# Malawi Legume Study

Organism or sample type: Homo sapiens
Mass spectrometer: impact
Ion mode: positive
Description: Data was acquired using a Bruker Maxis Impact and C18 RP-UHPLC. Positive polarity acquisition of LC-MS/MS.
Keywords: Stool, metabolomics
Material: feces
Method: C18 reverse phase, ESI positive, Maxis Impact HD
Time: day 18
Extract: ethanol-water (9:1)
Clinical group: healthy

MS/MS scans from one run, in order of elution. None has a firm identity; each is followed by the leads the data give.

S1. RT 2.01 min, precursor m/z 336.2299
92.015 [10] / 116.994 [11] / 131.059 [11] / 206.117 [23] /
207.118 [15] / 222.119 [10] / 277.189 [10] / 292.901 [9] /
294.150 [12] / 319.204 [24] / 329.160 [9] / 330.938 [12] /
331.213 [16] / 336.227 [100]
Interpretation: Ion formula probably C18H30N3O3+. This scan alone may not settle the call.

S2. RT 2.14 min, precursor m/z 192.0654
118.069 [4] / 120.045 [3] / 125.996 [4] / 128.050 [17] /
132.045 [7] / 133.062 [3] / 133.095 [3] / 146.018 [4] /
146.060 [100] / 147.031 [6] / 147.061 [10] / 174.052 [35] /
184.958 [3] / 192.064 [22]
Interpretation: [M+H]+ of C10H9NO3; best candidate, uncertain: (2-oxo-2,3-dihydro-1H-indol-3-yl)acetic acid, O=C(O)CC1C(O)=Nc2ccccc21. This scan alone may not settle the call.
Annotated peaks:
- m/z 192.064 precursor
- m/z 146.060 C9H8NO+ (CH2O2 lost)
- m/z 132.045 C8H6NO+ (C2H4O2 lost)
- m/z 128.050 C9H6N+ (CH2O2 + H2O lost)
Possible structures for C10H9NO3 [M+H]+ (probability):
- (2-oxo-2,3-dihydro-1H-indol-3-yl)acetic acid, O=C(O)CC1C(O)=Nc2ccccc21, p=0.57
- 5-hydroxyindole-3-acetic acid, O=C(O)Cc1c[nH]c2ccc(O)cc12, p=0.04
- not listed, p=0.39

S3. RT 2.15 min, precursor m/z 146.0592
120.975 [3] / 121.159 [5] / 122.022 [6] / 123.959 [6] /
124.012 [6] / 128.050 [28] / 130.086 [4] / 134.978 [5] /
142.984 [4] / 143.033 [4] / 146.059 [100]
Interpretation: Ion formula probably C9H8NO+. Possibly formed in the source.

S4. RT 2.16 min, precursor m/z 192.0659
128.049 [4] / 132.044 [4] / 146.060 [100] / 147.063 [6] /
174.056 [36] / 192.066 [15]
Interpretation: Likely (2-oxo-2,3-dihydro-1H-indol-3-yl)acetic acid, O=C(O)CC1C(O)=Nc2ccccc21 (C10H9NO3, [M+H]+). Likely class: Indoles and derivatives.
Annotated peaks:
- m/z 192.066 precursor
- m/z 174.056 C10H8NO2+ (H2O lost)
- m/z 146.060 C9H8NO+ (CH2O2 lost)
- m/z 128.049 C9H6N+ (CH2O2 + H2O lost)
Possible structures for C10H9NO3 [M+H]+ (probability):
- (2-oxo-2,3-dihydro-1H-indol-3-yl)acetic acid, O=C(O)CC1C(O)=Nc2ccccc21, p=0.78
- 4-hydroxy-1,2-dihydroquinoline-2-carboxylic acid, O=C(O)C1C=C(O)c2ccccc2N1, p=0.03
- not listed, p=0.19

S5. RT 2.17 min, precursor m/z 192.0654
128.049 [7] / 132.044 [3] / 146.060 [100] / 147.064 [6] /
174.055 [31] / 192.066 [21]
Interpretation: Likely (2-oxo-2,3-dihydro-1H-indol-3-yl)acetic acid, O=C(O)CC1C(O)=Nc2ccccc21 (C10H9NO3, [M+H]+).
Annotated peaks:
- m/z 192.066 precursor
- m/z 174.055 C10H8NO2+ (H2O lost)
- m/z 146.060 C9H8NO+ (CH2O2 lost)
- m/z 128.049 C9H6N+ (CH2O2 + H2O lost)
Possible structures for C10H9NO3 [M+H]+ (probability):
- (2-oxo-2,3-dihydro-1H-indol-3-yl)acetic acid, O=C(O)CC1C(O)=Nc2ccccc21, p=0.78
- 4-hydroxy-1,2-dihydroquinoline-2-carboxylic acid, O=C(O)C1C=C(O)c2ccccc2N1, p=0.03
- not listed, p=0.19

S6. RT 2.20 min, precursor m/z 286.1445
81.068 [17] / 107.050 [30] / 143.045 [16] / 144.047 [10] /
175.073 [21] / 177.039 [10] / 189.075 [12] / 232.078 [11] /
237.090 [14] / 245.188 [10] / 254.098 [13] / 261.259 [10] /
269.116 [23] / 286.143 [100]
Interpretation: Composition C17H20NO3+; not identified further.

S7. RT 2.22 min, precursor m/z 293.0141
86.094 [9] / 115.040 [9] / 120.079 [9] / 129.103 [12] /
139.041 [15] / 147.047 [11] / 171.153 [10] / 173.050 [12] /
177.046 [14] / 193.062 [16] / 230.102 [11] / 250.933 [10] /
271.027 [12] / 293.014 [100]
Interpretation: Ion formula probably C9H10N4NaO2S2+. This scan alone may not settle the call.

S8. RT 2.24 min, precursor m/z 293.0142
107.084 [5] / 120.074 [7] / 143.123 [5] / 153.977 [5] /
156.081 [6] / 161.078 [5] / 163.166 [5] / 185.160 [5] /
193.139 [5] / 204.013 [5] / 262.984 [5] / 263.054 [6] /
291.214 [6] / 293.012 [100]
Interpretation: Ion formula probably C9H10N4NaO2S2+. This scan alone may not settle the call.

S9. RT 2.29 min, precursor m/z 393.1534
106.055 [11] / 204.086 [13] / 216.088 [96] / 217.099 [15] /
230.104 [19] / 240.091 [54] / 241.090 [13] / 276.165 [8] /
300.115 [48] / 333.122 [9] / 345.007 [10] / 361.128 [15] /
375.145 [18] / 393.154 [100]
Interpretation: Ion formula probably C16H21N6O6+. This scan alone may not settle the call.
Annotated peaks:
- m/z 393.154 precursor
- m/z 361.128 C15H17N6O5+ (CH4O lost)
- m/z 333.122 C15H17N4O5+ (CH4N2O lost)
- m/z 217.099 C12H13N2O2+
- m/z 204.086 C8H14NO5+
Possible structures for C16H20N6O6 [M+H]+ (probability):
- COC(=O)NC(C(=O)OC)C(O)Cc1c(C)nc2n(C)c3nc[nH]c3c(=O)n12, p=0.25
- not listed, p=0.75

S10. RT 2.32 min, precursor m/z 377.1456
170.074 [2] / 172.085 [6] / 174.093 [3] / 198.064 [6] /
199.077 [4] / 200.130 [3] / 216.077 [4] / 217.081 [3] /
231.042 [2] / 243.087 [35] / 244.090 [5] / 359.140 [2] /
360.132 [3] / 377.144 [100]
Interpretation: Likely Riboflavin, Cc1cc2nc3c(=O)[nH]c(=O)nc-3n(CC(O)C(O)C(O)CO)c2cc1C (C17H20N4O6, [M+H]+). Likely class: Pteridines and derivatives.
Annotated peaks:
- m/z 377.144 precursor
- m/z 217.081 C8H13N2O5+
- m/z 216.077 C11H10N3O2+
- m/z 199.077 C13H11O2+
Possible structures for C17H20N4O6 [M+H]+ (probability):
- Riboflavin, Cc1cc2nc3c(=O)[nH]c(=O)nc-3n(CC(O)C(O)C(O)CO)c2cc1C, p=0.72
- Cc1cc2nc(-c3nnco3)c(=O)n(CC(O)C(O)C(O)CO)c2cc1C, p=0.09
- Cc1cc2nc3[nH]c(=O)n(CC(O)C(O)C(O)CO)c(=O)c3nc2cc1C, p=0.07
- Cc1cccc2c1nc1c(=O)n(C)c(=O)nc-1n2CC(O)C(O)C(O)CO, p=0.04
- not listed, p=0.08

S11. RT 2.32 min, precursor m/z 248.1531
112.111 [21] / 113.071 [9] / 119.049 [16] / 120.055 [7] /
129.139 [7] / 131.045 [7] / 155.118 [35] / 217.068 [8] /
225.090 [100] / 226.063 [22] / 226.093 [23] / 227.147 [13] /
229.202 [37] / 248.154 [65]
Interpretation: Low-mass fragments fit 129.139 C7H17N2+, 113.071 C5H9N2O+. No formula scored well. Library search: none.

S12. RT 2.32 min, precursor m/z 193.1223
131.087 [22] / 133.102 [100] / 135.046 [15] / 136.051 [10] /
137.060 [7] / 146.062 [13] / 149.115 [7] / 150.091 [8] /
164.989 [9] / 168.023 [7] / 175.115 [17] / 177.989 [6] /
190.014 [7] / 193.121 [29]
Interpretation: Composition C12H17O2+; not identified further. This scan alone may not settle the call.
Annotated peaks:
- m/z 193.121 precursor
- m/z 137.060 C8H9O2+ (C4H8 lost)
- m/z 133.102 C10H13+ (C2H4O2 lost)
Possible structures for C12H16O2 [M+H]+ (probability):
- CC(=O)OC1CC2CC1C1CC=CC21, p=0.19
- C=C(C)C1C=CC2(C)OC(=O)CC2C1, p=0.05
- not listed, p=0.76

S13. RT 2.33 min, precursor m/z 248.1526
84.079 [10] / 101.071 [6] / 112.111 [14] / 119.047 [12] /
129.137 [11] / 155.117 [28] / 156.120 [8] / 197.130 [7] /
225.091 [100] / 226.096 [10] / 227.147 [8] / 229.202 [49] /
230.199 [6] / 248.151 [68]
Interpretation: Low-mass fragments fit 112.111 C7H14N+, 101.071 C4H9N2O+. No formula scored well. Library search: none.

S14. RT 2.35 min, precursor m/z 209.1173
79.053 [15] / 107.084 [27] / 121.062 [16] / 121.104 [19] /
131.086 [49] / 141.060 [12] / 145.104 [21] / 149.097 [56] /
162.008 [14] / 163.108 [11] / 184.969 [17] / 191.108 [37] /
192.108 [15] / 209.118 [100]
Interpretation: Low-mass fragments fit 149.097 C10H13O+, 131.086 C10H11+. No formula scored well. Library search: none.

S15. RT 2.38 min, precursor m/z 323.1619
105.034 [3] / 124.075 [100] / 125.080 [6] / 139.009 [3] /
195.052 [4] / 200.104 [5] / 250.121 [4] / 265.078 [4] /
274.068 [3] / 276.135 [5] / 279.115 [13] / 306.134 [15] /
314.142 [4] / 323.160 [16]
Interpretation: Ion formula probably C16H23N2O5+. This scan alone may not settle the call.
Annotated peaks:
- m/z 323.160 precursor
- m/z 306.134 C16H20NO5+ (NH3 lost)
- m/z 124.075 C7H10NO+

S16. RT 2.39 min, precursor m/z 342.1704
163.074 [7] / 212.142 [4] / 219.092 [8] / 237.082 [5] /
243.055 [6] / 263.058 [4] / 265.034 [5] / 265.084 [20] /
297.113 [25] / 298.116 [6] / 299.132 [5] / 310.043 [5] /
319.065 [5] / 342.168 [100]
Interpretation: Composition C20H24NO4+; not identified further.

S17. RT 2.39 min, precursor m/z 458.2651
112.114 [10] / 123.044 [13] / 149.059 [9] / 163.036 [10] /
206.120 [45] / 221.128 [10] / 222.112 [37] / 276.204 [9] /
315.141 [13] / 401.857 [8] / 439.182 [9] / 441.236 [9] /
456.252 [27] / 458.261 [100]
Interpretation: Composition C25H36N3O5+; not identified further. This scan alone may not settle the call.

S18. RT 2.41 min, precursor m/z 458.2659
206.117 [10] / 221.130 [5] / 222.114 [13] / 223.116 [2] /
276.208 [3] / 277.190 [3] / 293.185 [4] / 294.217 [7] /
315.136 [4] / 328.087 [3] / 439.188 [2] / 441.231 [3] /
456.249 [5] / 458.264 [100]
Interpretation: Ion formula probably C25H36N3O5+.
Annotated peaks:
- m/z 458.264 precursor
- m/z 294.217 C16H28N3O2+
- m/z 293.185 C16H25N2O3+
- m/z 277.190 C16H25N2O2+
- m/z 276.208 C16H26N3O+
- m/z 222.114 C12H16NO3+
- m/z 221.130 C12H17N2O2+
- m/z 206.117 C12H16NO2+

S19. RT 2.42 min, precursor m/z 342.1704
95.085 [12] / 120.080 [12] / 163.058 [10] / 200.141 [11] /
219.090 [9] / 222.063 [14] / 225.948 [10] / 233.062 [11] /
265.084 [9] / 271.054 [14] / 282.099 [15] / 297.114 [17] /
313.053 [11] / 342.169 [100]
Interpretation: Composition C20H24NO4+; not identified further.

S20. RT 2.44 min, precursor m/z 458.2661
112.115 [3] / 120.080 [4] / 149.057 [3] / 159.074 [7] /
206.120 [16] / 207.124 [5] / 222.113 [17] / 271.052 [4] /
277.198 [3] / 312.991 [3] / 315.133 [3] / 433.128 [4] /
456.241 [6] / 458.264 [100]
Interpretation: Composition C25H36N3O5+; not identified further. This scan alone may not settle the call.

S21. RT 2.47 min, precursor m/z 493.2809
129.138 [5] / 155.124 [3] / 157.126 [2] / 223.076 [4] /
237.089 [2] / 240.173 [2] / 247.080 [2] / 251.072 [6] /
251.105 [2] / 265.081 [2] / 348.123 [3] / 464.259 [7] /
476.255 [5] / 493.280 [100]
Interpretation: Composition C28H37N4O4+; not identified further. This scan alone may not settle the call.
Annotated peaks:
- m/z 493.280 precursor
- m/z 476.255 C28H34N3O4+ (NH3 lost)
- m/z 348.123 C21H18NO4+
- m/z 240.173 C17H22N+
- m/z 223.076 C15H11O2+
- m/z 129.138 C7H17N2+

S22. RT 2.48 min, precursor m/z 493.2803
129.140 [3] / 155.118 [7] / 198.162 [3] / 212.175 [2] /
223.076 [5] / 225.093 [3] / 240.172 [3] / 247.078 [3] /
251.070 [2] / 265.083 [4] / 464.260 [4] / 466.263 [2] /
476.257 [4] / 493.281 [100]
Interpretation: [M+H]+ of C28H36N4O4; a weak lead is O=C1C2c3cc(ccc3OC2c2ccc(O)cc2)C2CC(O)=NCCCN1CCCCNCCCN2 or something close to it. This scan alone may not settle the call.
Annotated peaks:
- m/z 493.281 precursor
- m/z 476.257 C28H34N3O4+ (NH3 lost)
- m/z 251.070 C16H11O3+
- m/z 240.172 C12H22N3O2+
- m/z 225.093 C15H13O2+
- m/z 223.076 C15H11O2+
- m/z 212.175 C11H22N3O+
- m/z 155.118 C8H15N2O+
Possible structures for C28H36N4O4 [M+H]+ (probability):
- O=C1C2c3cc(ccc3OC2c2ccc(O)cc2)C2CC(O)=NCCCN1CCCCNCCCN2, p=0.34
- O=C1CC2NCCCNCCCCN(CCCN1)C(=O)C1c3c(cccc32)OC1c1ccc(O)cc1, p=0.10
- O=C1CC2NCCCNCCCCN(CCCN1)C(=O)C=Cc1ccc(O)c(c1)Oc1ccc2cc1, p=0.05
- not listed, p=0.51

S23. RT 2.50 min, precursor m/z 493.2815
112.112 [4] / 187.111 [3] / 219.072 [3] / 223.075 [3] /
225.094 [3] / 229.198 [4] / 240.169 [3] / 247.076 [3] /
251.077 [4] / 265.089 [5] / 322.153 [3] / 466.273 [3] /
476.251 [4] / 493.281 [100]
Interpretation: [M+H]+ of C28H36N4O4; a weak lead is O=C1C2c3cc(ccc3OC2c2ccc(O)cc2)C2CC(O)=NCCCN1CCCCNCCCN2 or something close to it. This scan alone may not settle the call.
Annotated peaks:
- m/z 493.281 precursor
- m/z 476.251 C28H34N3O4+ (NH3 lost)
- m/z 466.273 C27H36N3O4+ (HCN lost)
- m/z 322.153 C19H20N3O2+
- m/z 251.077 C10H11N4O4+
- m/z 247.076 C17H11O2+
- m/z 240.169 C12H22N3O2+
- m/z 223.075 C15H11O2+
- m/z 187.111 C13H15O+
- m/z 112.112 C7H14N+
Possible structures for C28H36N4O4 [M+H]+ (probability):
- O=C1C2c3cc(ccc3OC2c2ccc(O)cc2)C2CC(O)=NCCCN1CCCCNCCCN2, p=0.30
- O=C1CC2NCCCCNCCCN(CCCN1)C(=O)C1c3cc2ccc3OC1c1ccc(O)cc1, p=0.07
- O=C1CC2NCCCNCCCCN(CCCN1)C(=O)C=Cc1ccc(O)c(c1)Oc1ccc2cc1, p=0.06
- O=C1CC2NCCCNCCCCN(CCCN1)C(=O)C1c3c(cccc32)OC1c1ccc(O)cc1, p=0.05
- not listed, p=0.52

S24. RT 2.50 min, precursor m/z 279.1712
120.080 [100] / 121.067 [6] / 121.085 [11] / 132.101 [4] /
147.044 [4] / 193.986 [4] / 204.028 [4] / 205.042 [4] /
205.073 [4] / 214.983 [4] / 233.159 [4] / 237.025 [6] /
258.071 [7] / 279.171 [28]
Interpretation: [M+H]+ of C15H22N2O3; a weak lead is Phenylalanylisoleucine, CCC(C)C(NC(=O)C(N)Cc1ccccc1)C(=O)O or something close to it.
Annotated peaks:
- m/z 279.171 precursor
- m/z 132.101 C6H14NO2+
- m/z 120.080 C8H10N+
Possible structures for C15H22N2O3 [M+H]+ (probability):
- H-Phe-Leu-OH, CC(C)CC(NC(=O)C(N)Cc1ccccc1)C(=O)O, p=0.16
- Phenylalanylisoleucine, CCC(C)C(NC(=O)C(N)Cc1ccccc1)C(=O)O, p=0.10
- not listed, p=0.74

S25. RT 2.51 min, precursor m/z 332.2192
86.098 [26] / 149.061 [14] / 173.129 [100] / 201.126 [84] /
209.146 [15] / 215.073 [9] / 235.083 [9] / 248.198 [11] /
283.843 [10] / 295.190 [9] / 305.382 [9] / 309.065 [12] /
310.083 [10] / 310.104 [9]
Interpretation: Ion formula probably C15H30N3O5+.
Annotated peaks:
- m/z 248.198 C11H26N3O3+ (C4H4O2 lost)
- m/z 173.129 C8H17N2O2+
Possible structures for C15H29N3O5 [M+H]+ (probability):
- Ser-Leu-Leu, CC(C)CC(NC(=O)C(CC(C)C)NC(=O)C(N)CO)C(=O)O, p=0.14
- Ser-Ile-Ile, CCC(C)C(NC(=O)C(NC(=O)C(N)CO)C(C)CC)C(=O)O, p=0.11
- Thr-Val-Leu, CC(C)CC(NC(=O)C(NC(=O)C(N)C(C)O)C(C)C)C(=O)O, p=0.10
- Ser-Ile-Leu, CCC(C)C(NC(=O)C(N)CO)C(=O)NC(CC(C)C)C(=O)O, p=0.08
- Ser-Leu-Ile, CCC(C)C(NC(=O)C(CC(C)C)NC(=O)C(N)CO)C(=O)O, p=0.07
- not listed, p=0.50

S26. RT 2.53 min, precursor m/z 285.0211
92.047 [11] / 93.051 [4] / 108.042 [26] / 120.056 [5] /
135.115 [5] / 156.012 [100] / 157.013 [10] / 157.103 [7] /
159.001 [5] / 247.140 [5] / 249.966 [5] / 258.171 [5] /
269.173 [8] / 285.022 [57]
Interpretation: [M+H]+ of C10H9ClN4O2S; best candidate, uncertain: Sulfachloropyridazine, Nc1ccc(S(=O)(=O)Nc2ccc(Cl)nn2)cc1.
Annotated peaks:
- m/z 285.022 precursor
- m/z 156.012 C6H6NO2S+
- m/z 120.056 C6H6N3+
Possible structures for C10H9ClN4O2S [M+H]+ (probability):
- Sulfachloropyridazine, Nc1ccc(S(=O)(=O)Nc2ccc(Cl)nn2)cc1, p=0.58
- Sulfaclozine, Nc1ccc(S(=O)(=O)Nc2cncc(Cl)n2)cc1, p=0.36
- not listed, p=0.06

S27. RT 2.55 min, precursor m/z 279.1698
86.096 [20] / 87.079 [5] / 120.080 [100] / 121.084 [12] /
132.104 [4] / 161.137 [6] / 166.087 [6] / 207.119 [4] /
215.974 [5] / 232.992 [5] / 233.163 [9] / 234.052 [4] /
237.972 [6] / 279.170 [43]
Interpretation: Ion C15H23N2O3+, likely [M+H]+ of C15H22N2O3; structure open. Likely class: Carboxylic acids and derivatives. This scan alone may not settle the call.
Annotated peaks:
- m/z 279.170 precursor
- m/z 166.087 C9H12NO2+
- m/z 120.080 C8H10N+
- m/z 86.096 C5H12N+

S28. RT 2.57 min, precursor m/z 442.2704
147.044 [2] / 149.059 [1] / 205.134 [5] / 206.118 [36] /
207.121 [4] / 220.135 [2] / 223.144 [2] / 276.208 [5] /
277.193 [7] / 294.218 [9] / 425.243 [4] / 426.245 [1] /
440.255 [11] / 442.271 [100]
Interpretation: Ion C25H36N3O4+, likely [M+H]+ of C25H35N3O4; structure open.
Annotated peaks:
- m/z 442.271 precursor
- m/z 425.243 C25H33N2O4+ (NH3 lost)
- m/z 294.218 C16H28N3O2+
- m/z 277.193 C16H25N2O2+
- m/z 276.208 C16H26N3O+
- m/z 223.144 C12H19N2O2+
- m/z 220.135 C13H18NO2+
- m/z 206.118 C12H16NO2+
- m/z 205.134 C12H17N2O+
- m/z 147.044 C9H7O2+
Possible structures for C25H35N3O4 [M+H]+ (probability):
- NCCCCN(CCCNC(=O)CCc1ccc(O)cc1)C(=O)CCc1ccc(O)cc1 (in silico), p=0.11
- O=C(CCc1ccc(O)cc1)NCCCCNCCCNC(=O)CCc1ccc(O)cc1 (in silico), p=0.05
- not listed, p=0.84

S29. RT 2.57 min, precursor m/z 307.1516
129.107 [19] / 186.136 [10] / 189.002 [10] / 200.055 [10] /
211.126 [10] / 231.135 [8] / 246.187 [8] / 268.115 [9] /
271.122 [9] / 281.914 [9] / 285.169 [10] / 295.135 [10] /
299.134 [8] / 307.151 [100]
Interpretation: Composition C15H24NaO5+; not identified further. Another ion of the same compound would help confirm this.
